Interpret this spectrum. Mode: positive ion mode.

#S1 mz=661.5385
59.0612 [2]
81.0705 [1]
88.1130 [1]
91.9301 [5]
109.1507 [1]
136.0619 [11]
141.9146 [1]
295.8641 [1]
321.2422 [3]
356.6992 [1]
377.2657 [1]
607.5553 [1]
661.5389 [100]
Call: Best ion formula, uncertain: C39H74NaO6+. This scan alone may not settle the call. It comes off at 12.9 min.

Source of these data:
Organism: Homo sapiens
MS platform: Q-Exactive
Preparation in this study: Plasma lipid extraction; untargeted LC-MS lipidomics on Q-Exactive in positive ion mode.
Method: positive mode LC-MS, Q-Exactive
Clinical group: early-stage lung cancer
Material: plasma
Title: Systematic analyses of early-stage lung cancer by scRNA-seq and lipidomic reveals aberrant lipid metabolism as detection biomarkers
